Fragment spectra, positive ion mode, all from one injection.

Spectrum(Title="S1", SelectedIonMz=254.1612, MZ=[70.0662,97.0764,98.0605,122.0975,125.0711,154.0726,161.0302,166.1327,167.1181,168.1211,194.1285,195.1127,196.1162,254.1608], height=[4,1,9,3,19,2,1,2,31,2,6,100,7,7], ann=["","","C5H8NO+ loss of C6H12N4O","","C6H9N2O+ loss of C5H11N3O","","","","C9H15N2O+ loss of C2H5N3O","","C10H16N3O+ loss of CH4N2O","C10H15N2O2+ loss of CH5N3","","C11H20N5O2+ (precursor)"])
Assignment: Tentatively Verpacamide A, NC(N)=NCCCC1NC(=O)C2CCCN2C1=O or a related isomer (C11H19N5O2, [M+H]+). Likely class: Carboxylic acids and derivatives. (p = 0.68). tR 0.2 min.
Possible structures for C11H19N5O2 [M+H]+ (probability): Verpacamide A, NC(N)=NCCCC1NC(=O)C2CCCN2C1=O (0.68); none of these (0.32)

Spectrum(Title="S2", SelectedIonMz=854.3137, MZ=[126.0551,138.0552,139.0591,144.0657,163.0598,168.0656,169.0690,186.0760,187.0790,204.0868,205.0899,206.0931,350.1436,366.1395,367.1426,512.1961,513.1998], height=[8,19,1,4,2,22,1,22,2,100,10,1,2,36,5,18,5], ann=["C6H8NO2+","C7H8NO2+","","","","C8H10NO3+","","C8H12NO4+","","C8H14NO5+","","","","C14H24NO10+","","",""])
Assignment: C32H56NO25+; most likely C32H55NO25 as [M+H]+. No structure assigned. (p = 0.96). tR 0.3 min.
Possible structures for C32H55NO25 [M+H]+ (probability): CC(=O)NC1C(OC2C(O)C(CO)OC(OC3C(CO)OC(O)C(O)C3O)C2O)OC(CO)C(OC2OC(C)C(O)C(O)C2O)C1OC1OC(CO)C(O)C(O)C1O (0.05); Glycan LNFP III, CC(=O)NC1C(OC2C(O)C(CO)OC(OC3C(CO)OC(O)C(O)C3O)C2O)OC(CO)C(OC2OC(CO)C(O)C(O)C2O)C1OC1OC(C)C(O)C(O)C1O (0.05); CC(=O)NC1C(OC2C(CO)OC(OC3C(CO)OC(O)C(O)C3O)C(O)C2O)OC(CO)C(OC2OC(CO)C(O)C(O)C2O)C1OC1OC(C)C(O)C(O)C1O (0.04); Lacto-N-fucopentaose-2, CC(=O)NC1C(OC2C(O)C(CO)OC(OC(C(O)CO)C(O)C(O)C=O)C2O)OC(CO)C(OC2OC(C)C(O)C(O)C2O)C1OC1OC(CO)C(O)C(O)C1O (0.04); none of these (0.82)

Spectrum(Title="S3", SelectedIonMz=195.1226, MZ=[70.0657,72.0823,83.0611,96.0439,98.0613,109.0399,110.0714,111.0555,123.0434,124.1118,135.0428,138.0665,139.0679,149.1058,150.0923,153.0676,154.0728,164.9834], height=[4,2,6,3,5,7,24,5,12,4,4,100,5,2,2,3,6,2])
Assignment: Ion formula probably C8H19O5+. The call may need more than this one scan. tR 0.6 min.

Spectrum(Title="S4", SelectedIonMz=169.0495, MZ=[68.9977,77.0399,81.0323,84.9609,96.0827,98.0338,109.0295,111.0084,123.0798,126.0318,139.1226,141.0544,153.0190], height=[12,6,9,17,5,5,5,100,8,30,5,32,5], ann=["C3HO2+ loss of C5H8O2","C6H5+ loss of C2H4O4","","","","","C6H5O2+ loss of C2H4O2","C5H3O3+ loss of C3H6O","","C6H6O3+•","","C7H9O3+ loss of CO","C7H5O4+ loss of CH4"])
Assignment: [M+H]+ of C8H8O4; best candidate, uncertain: 2,6-Dimethoxyquinone, COC1=CC(=O)C=C(OC)C1=O. Likely class: Organooxygen compounds. (p = 0.59). tR 1.7 min.
Possible structures for C8H8O4 [M+H]+ (probability): 2,6-Dimethoxyquinone, COC1=CC(=O)C=C(OC)C1=O (0.59); 2,5-Dimethoxy-1,4-benzoquinone, COC1=CC(=O)C(OC)=CC1=O (0.14); 4,5-dimethoxycyclohexa-3,5-diene-1,2-dione, COC1=CC(=O)C(=O)C=C1OC (0.05); 3,5-dimethoxycyclohexa-3,5-diene-1,2-dione, COC1=CC(=O)C(=O)C(OC)=C1 (0.04); none of these (0.18)

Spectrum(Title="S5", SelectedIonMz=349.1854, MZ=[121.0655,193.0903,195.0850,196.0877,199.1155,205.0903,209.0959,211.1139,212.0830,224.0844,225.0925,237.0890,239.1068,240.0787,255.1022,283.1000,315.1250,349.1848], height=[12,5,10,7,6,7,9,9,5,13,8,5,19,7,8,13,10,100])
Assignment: Ion formula probably C14H30NaO8+. This ion alone may not settle the call. tR 2.6 min.

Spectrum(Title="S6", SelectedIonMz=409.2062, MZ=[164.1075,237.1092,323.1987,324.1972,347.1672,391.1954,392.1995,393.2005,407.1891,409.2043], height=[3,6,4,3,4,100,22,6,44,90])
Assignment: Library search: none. Formula candidates: C23H26FN4O2+ 0.48. Mass differences fit H2O to 391.1954. tR 2.7 min.

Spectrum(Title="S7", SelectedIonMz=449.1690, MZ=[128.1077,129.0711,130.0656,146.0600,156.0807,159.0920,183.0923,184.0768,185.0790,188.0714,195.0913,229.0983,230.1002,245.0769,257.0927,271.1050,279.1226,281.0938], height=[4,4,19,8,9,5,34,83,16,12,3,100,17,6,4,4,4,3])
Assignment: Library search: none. No confident formula. Small ions: 159.0920 C10H11N2+, 156.0807 C11H10N+, 130.0656 C9H8N+. Possible markers: 130.0656 (indole methylene). tR 2.7 min.

Spectrum(Title="S8", SelectedIonMz=522.2465, MZ=[198.0924,213.1257,228.1034,246.1151,264.1246,277.1298,281.1366,282.1366,283.1526,295.1456,296.1509,325.1560,343.1679,344.1722,371.1621,438.2056,468.2153,486.2271], height=[19,74,33,33,98,15,32,22,40,40,15,26,100,24,17,36,21,63], ann=["C13H12NO+","C13H15N3+•","C14H14NO2+","C17H14N2+•","C14H18NO4+","C12H21O7+","C10H21N2O7+","C17H18N2O2+•","C10H23N2O7+","C18H19N2O2+","","C19H21N2O3+ loss of C6H15NO6","C19H23N2O4+ loss of C6H13NO5","","C20H23N2O5+ loss of C5H13NO4","C24H28N3O5+ loss of CH8O4","C25H30N3O6+ loss of 3 H2O","C25H32N3O7+ loss of 2 H2O"])
Assignment: C25H36N3O9+; most likely C25H35N3O9 as [M+H]+. No structure assigned. Likely class: Carboxylic acids and derivatives. A better scan would help confirm this. (p = 0.85). tR 2.9 min.
Possible structures for C25H35N3O9 [M+H]+ (probability): O=C(CNC(Cc1ccccc1)C(=O)N1CCCC1C(=O)N1CCCC1C(=O)O)C(O)C(O)C(O)CO (in silico) (0.12); O=C(O)C1CCCN1C(=O)C1CCCN1C(=O)C(Cc1ccccc1)NCC1(O)OC(CO)C(O)C1O (in silico) (0.03); none of these (0.85)

Spectrum(Title="S9", SelectedIonMz=432.2838, MZ=[87.0461,89.0611,90.0645,107.0712,131.0710,133.0871,134.0910,177.1134,178.1174,195.1225,207.1056,213.0470,221.1392,231.0572,239.1488,249.0747,265.1426,415.2543], height=[5,89,2,2,2,100,6,29,3,2,2,2,5,2,2,4,2,11], ann=["","","","","","C6H13O3+ (*CCOCCOCCO)","","C8H17O4+ (*CCOCCOCCOCCO)","","","","","C10H21O5+ (*CCOCCOCCOCCOCCO)","","","","","C18H39O10+ loss of NH3"])
Assignment: Likely Nonaethylene glycol, OCCOCCOCCOCCOCCOCCOCCOCCOCCO (C18H38O10, [M+NH4]+). Likely class: Organooxygen compounds. (p = 0.87). tR 2.9 min.
Possible structures for C18H38O10 [M+NH4]+ (probability): Nonaethylene glycol, OCCOCCOCCOCCOCCOCCOCCOCCOCCO (0.87); none of these (0.13)

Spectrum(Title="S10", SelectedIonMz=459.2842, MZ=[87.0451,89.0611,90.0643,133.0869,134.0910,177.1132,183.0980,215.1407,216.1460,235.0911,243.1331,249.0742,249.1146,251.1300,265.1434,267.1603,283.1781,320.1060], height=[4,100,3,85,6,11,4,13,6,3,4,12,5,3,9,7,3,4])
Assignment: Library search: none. No confident formula. Small ions: 133.0869 C6H13O3+, 89.0611 C4H9O2+. Possible markers: 133.0869 (polyethylene glycol unit), 89.0611 (polyethylene glycol unit). tR 3.1 min.

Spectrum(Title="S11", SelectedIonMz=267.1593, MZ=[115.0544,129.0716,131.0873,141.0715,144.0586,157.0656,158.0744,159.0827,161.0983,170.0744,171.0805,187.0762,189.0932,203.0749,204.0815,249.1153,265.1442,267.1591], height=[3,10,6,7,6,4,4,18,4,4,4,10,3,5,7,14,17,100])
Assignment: Ion formula probably C15H23O4+. tR 3.1 min.

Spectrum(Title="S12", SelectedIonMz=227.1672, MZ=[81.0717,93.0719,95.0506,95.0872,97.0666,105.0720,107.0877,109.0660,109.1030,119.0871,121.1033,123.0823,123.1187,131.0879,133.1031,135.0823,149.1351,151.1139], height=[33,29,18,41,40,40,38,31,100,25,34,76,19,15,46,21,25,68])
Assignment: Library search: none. No confident formula. Small ions: 109.0660 C7H9O+, 95.0506 C6H7O+. tR 3.3 min.

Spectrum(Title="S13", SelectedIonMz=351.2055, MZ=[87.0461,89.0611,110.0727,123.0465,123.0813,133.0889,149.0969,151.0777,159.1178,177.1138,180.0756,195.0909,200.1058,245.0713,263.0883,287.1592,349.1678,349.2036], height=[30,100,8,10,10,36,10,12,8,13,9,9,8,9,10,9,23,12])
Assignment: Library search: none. No confident formula. Small ions: 159.1178 C12H15+, 123.0813 C8H11O+, 89.0611 C4H9O2+. Possible markers: 89.0611 (polyethylene glycol unit). tR 3.5 min.

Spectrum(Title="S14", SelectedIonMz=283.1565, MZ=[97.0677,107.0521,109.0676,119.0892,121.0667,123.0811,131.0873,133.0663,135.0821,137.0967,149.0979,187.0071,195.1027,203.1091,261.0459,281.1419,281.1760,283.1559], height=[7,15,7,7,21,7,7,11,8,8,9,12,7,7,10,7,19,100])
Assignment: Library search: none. No confident formula. tR 3.5 min.

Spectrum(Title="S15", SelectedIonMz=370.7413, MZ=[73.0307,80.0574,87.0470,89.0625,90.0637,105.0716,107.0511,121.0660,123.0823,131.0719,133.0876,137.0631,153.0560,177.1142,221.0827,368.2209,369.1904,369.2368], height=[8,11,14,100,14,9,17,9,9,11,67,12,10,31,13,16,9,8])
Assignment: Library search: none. No confident formula. Small ions: 153.0560 C8H9O3+, 121.0660 C8H9O+. tR 3.6 min.

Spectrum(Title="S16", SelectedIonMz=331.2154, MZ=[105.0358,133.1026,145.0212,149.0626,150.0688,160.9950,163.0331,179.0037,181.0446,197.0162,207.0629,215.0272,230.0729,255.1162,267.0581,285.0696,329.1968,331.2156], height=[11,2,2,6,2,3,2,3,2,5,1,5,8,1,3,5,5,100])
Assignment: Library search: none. No confident formula. Small ions: 133.1026 C10H13+. tR 3.8 min.

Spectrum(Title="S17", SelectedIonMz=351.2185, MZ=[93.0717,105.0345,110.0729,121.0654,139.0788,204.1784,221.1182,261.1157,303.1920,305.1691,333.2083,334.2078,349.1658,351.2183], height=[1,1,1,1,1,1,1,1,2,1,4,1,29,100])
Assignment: Ion formula probably C20H31O5+. A better scan would help confirm this. tR 4.2 min.

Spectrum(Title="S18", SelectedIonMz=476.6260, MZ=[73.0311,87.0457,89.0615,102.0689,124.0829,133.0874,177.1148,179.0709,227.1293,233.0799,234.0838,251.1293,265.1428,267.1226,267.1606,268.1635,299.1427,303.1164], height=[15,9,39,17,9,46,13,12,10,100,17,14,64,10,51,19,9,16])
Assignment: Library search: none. No confident formula. Small ions: 133.0874 C6H13O3+. Possible markers: 133.0874 (polyethylene glycol unit). tR 4.2 min.

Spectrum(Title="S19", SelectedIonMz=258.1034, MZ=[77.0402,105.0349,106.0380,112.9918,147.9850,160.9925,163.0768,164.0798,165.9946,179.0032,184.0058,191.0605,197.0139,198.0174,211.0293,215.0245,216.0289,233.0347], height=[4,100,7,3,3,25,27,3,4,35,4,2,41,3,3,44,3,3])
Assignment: Reads as calcium adduct ion (CaC10H20NO4+). (p = 0.52). tR 4.5 min.

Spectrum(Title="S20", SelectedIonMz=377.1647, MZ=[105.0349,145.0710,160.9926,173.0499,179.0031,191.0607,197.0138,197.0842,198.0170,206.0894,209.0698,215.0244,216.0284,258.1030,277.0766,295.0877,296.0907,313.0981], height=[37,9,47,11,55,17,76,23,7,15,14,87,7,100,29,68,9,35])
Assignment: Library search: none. Formula candidates: C18H25N4O3S+ 0.20. tR 4.6 min.

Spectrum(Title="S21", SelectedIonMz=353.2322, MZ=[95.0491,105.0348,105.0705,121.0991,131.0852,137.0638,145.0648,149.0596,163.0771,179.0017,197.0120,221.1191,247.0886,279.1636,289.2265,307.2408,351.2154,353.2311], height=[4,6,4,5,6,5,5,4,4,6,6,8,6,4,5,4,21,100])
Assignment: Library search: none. No confident formula. Small ions: 105.0705 C8H9+. tR 4.7 min.

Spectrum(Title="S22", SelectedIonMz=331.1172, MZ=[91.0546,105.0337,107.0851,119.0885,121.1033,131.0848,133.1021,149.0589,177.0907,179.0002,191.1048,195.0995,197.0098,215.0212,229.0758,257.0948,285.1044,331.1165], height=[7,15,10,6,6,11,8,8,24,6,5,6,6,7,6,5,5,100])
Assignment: Ion formula C18H19O6+; adduct and structure open. A better scan would help confirm this. tR 4.7 min.

Spectrum(Title="S23", SelectedIonMz=435.1644, MZ=[97.1019,107.0862,125.0969,135.0807,153.0915,171.1023,175.1129,189.1131,195.0884,227.1291,228.1317,235.1332,245.1396,246.1434,377.1576,397.2244,433.2576,435.1653], height=[35,12,92,11,13,55,10,51,25,100,9,16,96,10,13,10,12,71], ann=["C7H13+","C8H11+","C8H13O+","C9H11O+","C9H13O2+","C9H15O3+","C12H15O+","C9H17O4+","","C12H19O4+","","C14H19O3+","C12H21O5+ loss of C8H7NaO4","","C18H26NaO7+ loss of C2H2O2","","","C20H28NaO9+ (precursor)"])
Assignment: Ion formula probably C20H28NaO9+. A better scan would help confirm this. (p = 0.70). tR 4.8 min.

Spectrum(Title="S24", SelectedIonMz=455.2269, MZ=[105.0339,121.0678,125.0977,171.1034,189.1121,195.0886,211.0949,212.0968,245.0694,245.1395,246.1432,261.1104,267.1213,268.1256,295.0874,453.2141,453.2845,455.2262], height=[3,2,5,5,4,2,24,3,3,11,2,2,23,3,2,2,3,100], ann=["C7H5O+","","","","C9H17O4+","","C9H16NaO4+","","","C12H21O5+","","C13H18NaO4+ loss of C8H18O5","C12H20NaO5+ loss of C9H16O4","","","","","C21H36NaO9+ (precursor)"])
Assignment: Ion formula probably C21H36NaO9+. tR 4.8 min.

Spectrum(Title="S25", SelectedIonMz=332.1064, MZ=[93.0691,100.0195,105.0356,109.1024,119.0858,121.0654,139.1146,140.0144,140.1163,141.0173,149.0597,151.1112,157.1224,160.9893,177.0288,178.0315,195.0396,332.1067], height=[4,5,3,5,3,3,4,100,3,5,5,5,4,5,80,3,7,16], ann=["","","","C8H13+","","","","","","","","C10H15O+ loss of C2H9NNaO3PS","","","C4H11NaO4P+ loss of C8H13NS","","","C12H24NNaO4PS+ (precursor)"])
Assignment: Ion formula probably C12H24NNaO4PS+. (p = 0.52). tR 5.0 min.

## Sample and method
Organism: Homo sapiens
Instrument: maXis
Sample: material: infant stool; clinical group: preterm infant; method: C18 RP-UHPLC, positive mode, Bruker maXis
Data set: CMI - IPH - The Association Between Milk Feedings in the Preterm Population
